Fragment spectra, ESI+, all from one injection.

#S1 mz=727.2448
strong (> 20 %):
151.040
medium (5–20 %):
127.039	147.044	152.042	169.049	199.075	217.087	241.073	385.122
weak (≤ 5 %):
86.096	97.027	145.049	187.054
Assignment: Tentative composition C33H43O18+. Retention time: 4.2 min.
Peak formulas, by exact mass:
- 127.039 = C6H7O3+
- 147.044 = C9H7O2+
- 151.040 = C8H7O3+
- 169.049 = C8H9O4+
- 199.075 = C13H11O2+
- 217.087 = C13H13O3+
- 385.122 = C28H17O2+

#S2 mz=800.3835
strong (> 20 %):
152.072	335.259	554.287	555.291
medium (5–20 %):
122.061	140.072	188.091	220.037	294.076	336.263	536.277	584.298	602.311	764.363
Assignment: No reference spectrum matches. No confident formula. By mass alone: 152.072 C8H10NO2+, 122.061 C7H8NO+. Retention time: 6.2 min.

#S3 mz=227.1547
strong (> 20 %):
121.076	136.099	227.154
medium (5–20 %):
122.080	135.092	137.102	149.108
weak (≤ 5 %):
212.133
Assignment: C15H19N2+; most likely C15H18N2 as [M+H]+. No structure assigned. This spectrum alone may not be enough to confirm it. Retention time: 6.3 min.
Peak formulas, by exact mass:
- 121.076 = C7H9N2+
- 135.092 = C8H11N2+ (C7H8 lost)
- 136.099 = C8H12N2+•
- 149.108 = C9H13N2+ (C6H6 lost)
- 227.154 = precursor
Ranked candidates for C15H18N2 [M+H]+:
- 2,3,5-trimethyl-6-(2-phenylethyl)pyrazine, Cc1nc(C)c(CCc2ccccc2)nc1C 0.25
- not listed 0.75

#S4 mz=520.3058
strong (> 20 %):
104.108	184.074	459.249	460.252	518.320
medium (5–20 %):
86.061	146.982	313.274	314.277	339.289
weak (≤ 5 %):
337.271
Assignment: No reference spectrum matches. No confident formula. By mass alone: 104.108 C5H14NO+, 86.061 C4H8NO+. Retention time: 7.0 min.

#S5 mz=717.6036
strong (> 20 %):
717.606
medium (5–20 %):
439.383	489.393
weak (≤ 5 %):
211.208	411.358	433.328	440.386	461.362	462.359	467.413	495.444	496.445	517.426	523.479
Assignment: The ion is C43H82NaO6+. Retention time: 12.6 min.
Peak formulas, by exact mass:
- 461.362 = C27H50NaO4+
- 467.413 = C29H55O4+
- 489.393 = C29H54NaO4+
- 495.444 = C31H59O4+
- 517.426 = C31H58NaO4+
- 717.606 = precursor

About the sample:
Source given for the study: food metagenome
Mass spectrometer: maXis
Extract: ethanol
Method: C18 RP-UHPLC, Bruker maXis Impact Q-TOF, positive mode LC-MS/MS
Material: food and beverage
Study: Global Foodomics dataset 3500
Repository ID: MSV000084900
